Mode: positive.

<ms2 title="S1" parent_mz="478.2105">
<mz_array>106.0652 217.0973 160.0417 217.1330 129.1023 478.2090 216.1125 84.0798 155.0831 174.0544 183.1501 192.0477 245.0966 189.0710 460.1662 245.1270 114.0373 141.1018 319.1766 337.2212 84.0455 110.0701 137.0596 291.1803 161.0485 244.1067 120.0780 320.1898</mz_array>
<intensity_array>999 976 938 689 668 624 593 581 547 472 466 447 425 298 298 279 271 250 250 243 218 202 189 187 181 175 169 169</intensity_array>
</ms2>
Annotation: Low-mass fragments fit 129.1023 C6H13N2O+, 110.0701 C5H8N3+, 106.0652 C7H8N+, 84.0798 C5H10N+. Possible markers: 110.0701 (histidine immonium), 84.0798 (lysine or pipecolate immonium). Observed at 115 s.

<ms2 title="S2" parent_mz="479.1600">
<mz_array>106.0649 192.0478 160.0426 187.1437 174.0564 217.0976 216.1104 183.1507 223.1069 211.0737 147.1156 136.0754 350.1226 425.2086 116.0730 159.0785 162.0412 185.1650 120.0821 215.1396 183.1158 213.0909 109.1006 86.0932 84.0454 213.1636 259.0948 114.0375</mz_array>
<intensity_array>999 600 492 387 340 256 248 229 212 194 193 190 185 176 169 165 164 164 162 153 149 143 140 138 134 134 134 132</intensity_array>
<label>"C7H8N+" "C10H10NOS+" "C6H10NO2S+" "C9H19N2O2+" "" "C12H13N2O2+" "" "" "C11H15N2O3+" "" "C11H15+" "C8H10NO+" "C17H20NO7+" "" "" "C9H9N3+•" "C8H6N2O2+•" "C10H21N2O+" "" "C10H19N2O3+" "C14H15+" "" "C8H13+" "" "" "C16H21+" "" "C5H8NS+"</label>
</ms2>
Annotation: Likely formula C21H26N4O7S ([M+H]+, ion C21H27N4O7S+). (p = 0.83). Observed at 117 s.
Ranked candidates for C21H26N4O7S [M+H]+: 0.20 CC1(C)SC2C(NC(=O)C(NC(=O)CCC(N)C(=O)O)c3ccccc3)C(=O)N2C1C(=O)O (in silico); 0.80 other

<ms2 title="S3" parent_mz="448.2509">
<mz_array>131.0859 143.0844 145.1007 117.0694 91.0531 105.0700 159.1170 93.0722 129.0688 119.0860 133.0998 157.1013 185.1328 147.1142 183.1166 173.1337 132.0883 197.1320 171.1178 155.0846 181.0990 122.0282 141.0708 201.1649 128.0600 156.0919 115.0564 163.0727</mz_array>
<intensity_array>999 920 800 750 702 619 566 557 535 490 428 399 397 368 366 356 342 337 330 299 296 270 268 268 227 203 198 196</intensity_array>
<label>"C10H11+" "C11H11+" "C11H13+" "C9H9+" "C7H7+" "C8H9+" "C12H15+" "" "C10H9+" "C9H11+" "" "C12H13+" "C14H17+" "" "C14H15+" "" "" "C15H17+" "" "C12H11+" "" "" "" "" "" "" "C6H11S+" ""</label>
</ms2>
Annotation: Tentative composition C25H38NO4S+. (p = 0.54). Observed at 188 s.

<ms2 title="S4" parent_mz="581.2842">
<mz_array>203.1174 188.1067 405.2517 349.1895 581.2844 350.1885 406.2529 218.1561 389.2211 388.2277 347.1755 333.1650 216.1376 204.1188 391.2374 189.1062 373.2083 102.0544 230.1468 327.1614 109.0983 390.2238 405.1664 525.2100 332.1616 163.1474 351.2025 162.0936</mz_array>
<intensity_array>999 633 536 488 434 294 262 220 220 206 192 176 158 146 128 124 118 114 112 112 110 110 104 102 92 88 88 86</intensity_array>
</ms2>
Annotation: Precursor loses C6H8O6 to 405.2517. Low-mass fragments fit 163.1474 C12H19+, 102.0544 C4H8NO2+. Observed at 195 s.

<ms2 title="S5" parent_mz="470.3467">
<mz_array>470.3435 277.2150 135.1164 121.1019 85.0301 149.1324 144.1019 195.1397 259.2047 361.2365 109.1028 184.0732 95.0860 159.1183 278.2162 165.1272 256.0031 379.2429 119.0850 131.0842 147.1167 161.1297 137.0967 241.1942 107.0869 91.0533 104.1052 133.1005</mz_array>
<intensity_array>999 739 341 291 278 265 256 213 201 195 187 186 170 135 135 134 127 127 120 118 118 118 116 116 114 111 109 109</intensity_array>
<label>"C26H48NO6+ precursor" "C18H29O2+" "C10H15+" "" "" "C11H17+" "C7H14NO2+" "" "" "" "" "C9H12O4+•" "C7H11+" "" "" "C11H17O+" "" "" "C9H11+" "C10H11+" "C11H15+" "" "C9H13O+" "C18H25+" "" "C7H7+" "" "C10H13+"</label>
</ms2>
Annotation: Tentative composition C26H48NO6+. This scan alone may not settle the call. (p = 0.70). Observed at 208 s.

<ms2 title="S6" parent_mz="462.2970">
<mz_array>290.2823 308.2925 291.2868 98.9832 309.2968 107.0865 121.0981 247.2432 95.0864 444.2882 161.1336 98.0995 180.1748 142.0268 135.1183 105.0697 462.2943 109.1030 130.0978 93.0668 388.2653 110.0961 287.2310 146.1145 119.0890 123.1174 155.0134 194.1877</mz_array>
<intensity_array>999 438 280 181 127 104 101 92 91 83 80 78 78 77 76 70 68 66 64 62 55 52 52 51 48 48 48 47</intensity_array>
<label>"C20H36N+" "C20H38NO+" "" "H4O4P+" "" "" "" "" "" "C23H43NO5P+ loss of H2O" "" "" "C12H22N+" "C2H9NO4P+" "" "C8H9+" "C23H45NO6P+ precursor" "" "" "" "" "C7H12N+" "" "" "" "C9H15+" "" ""</label>
</ms2>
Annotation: Likely the lipid LPE O-18:3 (C23H44NO6P, [M+H]+). (p = 0.84). Observed at 211 s.

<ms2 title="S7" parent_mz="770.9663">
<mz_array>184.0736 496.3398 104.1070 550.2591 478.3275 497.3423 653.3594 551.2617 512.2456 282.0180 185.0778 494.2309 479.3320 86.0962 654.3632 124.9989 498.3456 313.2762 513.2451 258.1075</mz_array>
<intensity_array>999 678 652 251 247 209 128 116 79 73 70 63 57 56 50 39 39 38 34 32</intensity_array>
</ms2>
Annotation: Low-mass fragments fit 104.1070 C5H14NO+, 86.0962 C5H12N+. Possible markers: 104.1070 (choline). Observed at 216 s.

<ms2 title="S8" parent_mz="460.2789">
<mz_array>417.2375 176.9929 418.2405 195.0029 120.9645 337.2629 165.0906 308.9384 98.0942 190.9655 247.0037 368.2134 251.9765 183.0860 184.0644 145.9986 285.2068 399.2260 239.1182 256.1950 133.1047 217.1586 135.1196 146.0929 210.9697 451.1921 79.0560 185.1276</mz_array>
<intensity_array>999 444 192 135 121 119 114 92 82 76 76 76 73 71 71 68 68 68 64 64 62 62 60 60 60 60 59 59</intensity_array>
<label>"C19H39NaO6P+ loss of C2H5N" "C3H7NaO5P+" "" "C3H9NaO6P+" "" "" "C10H13O2+" "" "" "" "" "" "" "" "" "" "" "C19H37NaO5P+ loss of C2H7NO" "" "" "" "C15H21O+" "" "" "" "" "" ""</label>
</ms2>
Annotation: Tentatively the lipid LPE O-16:1 (C21H44NO6P, [M+Na]+). (p = 0.64). Observed at 225 s.

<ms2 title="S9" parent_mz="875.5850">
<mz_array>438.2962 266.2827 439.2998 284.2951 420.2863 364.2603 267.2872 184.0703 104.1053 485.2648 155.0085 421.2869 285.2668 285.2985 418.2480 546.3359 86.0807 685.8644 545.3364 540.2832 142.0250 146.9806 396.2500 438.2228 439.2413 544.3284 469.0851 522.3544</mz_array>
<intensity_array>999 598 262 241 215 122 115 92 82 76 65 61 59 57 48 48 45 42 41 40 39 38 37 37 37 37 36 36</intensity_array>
<label>"C21H45NO6P+" "C18H36N+" "" "C18H38NO+" "" "C18H39NO4P+" "" "" "" "" "C5H3N2O4+" "" "" "" "" "" "" "" "C25H55O8P2+" "" "" "" "" "" "" "" "" ""</label>
</ms2>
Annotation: Tentative composition C42H89N2O12P2+. (p = 0.58). Observed at 225 s.

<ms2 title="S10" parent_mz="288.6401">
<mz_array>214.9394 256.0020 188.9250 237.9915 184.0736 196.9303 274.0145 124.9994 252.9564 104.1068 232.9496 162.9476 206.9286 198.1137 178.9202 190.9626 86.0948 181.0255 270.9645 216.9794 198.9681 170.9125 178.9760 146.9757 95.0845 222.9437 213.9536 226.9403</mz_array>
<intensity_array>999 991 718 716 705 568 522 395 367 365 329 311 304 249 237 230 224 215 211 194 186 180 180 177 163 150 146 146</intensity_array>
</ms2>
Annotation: No annotation. Observed at 227 s.

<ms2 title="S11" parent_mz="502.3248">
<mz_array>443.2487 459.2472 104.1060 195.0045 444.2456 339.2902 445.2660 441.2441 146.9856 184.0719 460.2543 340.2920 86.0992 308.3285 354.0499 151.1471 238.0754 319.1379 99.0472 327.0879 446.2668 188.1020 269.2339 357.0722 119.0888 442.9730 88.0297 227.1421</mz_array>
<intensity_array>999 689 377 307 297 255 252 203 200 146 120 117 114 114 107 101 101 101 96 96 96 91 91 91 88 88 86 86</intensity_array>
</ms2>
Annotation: Tentative composition C24H50NNaO6P+. Observed at 230 s.

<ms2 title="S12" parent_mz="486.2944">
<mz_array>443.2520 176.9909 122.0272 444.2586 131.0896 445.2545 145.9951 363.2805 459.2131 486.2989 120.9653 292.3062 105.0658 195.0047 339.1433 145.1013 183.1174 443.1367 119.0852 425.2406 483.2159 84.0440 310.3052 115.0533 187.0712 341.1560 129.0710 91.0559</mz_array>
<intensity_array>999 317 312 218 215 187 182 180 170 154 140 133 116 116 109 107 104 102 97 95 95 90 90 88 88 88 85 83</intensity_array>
<label>"C21H41NaO6P+ loss of C2H5N" "C3H7NaO5P+" "" "" "" "" "" "" "" "C23H46NNaO6P+ precursor" "" "" "" "" "" "C11H13+" "C14H15+" "" "C9H11+" "C21H39NaO5P+ loss of C2H7NO" "" "C4H6NO+" "" "C9H7+" "" "" "" ""</label>
</ms2>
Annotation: Tentative composition C23H46NNaO6P+. Likely class: Glycerophospholipids. (p = 0.79). Observed at 235 s.

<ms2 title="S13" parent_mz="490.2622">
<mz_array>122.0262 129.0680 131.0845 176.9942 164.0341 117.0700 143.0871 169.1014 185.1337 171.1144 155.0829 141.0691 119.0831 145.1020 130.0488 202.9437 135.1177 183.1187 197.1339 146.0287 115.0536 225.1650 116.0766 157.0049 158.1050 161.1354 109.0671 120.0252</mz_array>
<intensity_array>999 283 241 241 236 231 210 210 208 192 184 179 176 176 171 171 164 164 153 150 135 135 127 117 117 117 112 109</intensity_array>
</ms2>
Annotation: Low-mass fragments fit 169.1014 C13H13+, 141.0691 C11H9+, 131.0845 C10H11+, 130.0488 C5H8NO3+, 117.0700 C9H9+, 115.0536 C9H7+. Observed at 236 s.

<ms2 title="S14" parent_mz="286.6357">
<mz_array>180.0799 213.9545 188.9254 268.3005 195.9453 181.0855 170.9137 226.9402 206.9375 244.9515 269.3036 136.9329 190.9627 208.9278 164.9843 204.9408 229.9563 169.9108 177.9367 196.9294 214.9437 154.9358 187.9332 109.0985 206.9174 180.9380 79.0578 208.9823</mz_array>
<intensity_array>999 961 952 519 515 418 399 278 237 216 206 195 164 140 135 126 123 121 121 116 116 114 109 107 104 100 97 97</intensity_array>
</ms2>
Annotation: Likely inorganic or metal-containing ion. (p = 0.65). Observed at 256 s.

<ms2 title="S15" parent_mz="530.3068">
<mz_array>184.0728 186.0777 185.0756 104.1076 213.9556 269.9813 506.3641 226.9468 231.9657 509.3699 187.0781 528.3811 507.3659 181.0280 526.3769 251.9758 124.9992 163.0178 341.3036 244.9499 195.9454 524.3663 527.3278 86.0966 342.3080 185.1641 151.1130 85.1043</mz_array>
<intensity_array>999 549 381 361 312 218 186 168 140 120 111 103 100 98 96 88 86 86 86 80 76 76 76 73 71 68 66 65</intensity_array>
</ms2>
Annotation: Low-mass fragments fit 104.1076 C5H14NO+, 86.0966 C5H12N+. Possible markers: 104.1076 (choline). Observed at 257 s.

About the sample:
Sample origin: Mus musculus
MS platform: impact
Genotype: ApoE knockout
Material: feces
Title: ApoE-Knockout Mice Hypoxia Antibiotics
